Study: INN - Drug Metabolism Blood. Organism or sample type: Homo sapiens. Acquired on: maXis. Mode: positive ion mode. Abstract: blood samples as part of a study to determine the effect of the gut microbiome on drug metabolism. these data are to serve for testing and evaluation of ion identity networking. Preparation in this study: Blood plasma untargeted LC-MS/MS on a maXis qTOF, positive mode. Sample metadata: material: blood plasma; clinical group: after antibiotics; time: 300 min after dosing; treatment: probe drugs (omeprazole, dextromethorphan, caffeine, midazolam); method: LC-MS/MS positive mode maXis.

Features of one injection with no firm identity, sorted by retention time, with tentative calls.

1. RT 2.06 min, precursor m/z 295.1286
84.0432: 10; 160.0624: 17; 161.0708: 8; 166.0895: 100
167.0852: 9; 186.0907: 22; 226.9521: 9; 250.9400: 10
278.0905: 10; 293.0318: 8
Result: Composition C14H19N2O5+; not identified further. Much of the strong signal is not assigned to this ion.

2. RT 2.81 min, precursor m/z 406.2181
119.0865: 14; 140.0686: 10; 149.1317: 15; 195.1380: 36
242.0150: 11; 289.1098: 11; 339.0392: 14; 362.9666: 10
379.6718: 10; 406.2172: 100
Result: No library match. Formula: undetermined. By mass alone: 119.0865 C9H11+.

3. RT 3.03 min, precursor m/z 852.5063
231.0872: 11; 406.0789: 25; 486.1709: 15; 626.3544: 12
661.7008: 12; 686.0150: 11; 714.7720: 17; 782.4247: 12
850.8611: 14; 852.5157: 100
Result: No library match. Formula: undetermined.

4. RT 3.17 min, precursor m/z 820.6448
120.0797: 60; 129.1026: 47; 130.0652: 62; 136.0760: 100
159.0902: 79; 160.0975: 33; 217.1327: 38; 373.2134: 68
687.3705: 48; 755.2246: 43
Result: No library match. Formula: undetermined. By mass alone: 160.0975 C7H14NO3+, 130.0652 C9H8N+.

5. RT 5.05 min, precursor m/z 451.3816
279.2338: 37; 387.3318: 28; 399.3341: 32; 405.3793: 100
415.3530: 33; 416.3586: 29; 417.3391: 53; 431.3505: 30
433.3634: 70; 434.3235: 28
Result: Best ion formula, uncertain: C28H51O4+. This scan alone may not settle the call.

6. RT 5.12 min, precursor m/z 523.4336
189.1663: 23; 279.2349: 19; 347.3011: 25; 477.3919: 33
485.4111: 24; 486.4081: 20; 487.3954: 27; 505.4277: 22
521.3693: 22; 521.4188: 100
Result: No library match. Formula: undetermined. Neutral losses: C2H6O to 477.3919.

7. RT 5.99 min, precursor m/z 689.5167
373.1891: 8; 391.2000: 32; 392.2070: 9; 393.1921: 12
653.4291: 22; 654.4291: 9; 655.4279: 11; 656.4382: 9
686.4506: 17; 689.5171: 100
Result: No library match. Formula: undetermined.

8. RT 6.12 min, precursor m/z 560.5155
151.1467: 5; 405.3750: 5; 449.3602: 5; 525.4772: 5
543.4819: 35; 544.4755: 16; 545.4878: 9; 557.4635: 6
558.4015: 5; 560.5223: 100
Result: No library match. Formula: undetermined. Neutral losses: H2O + NH3 to 525.4772.
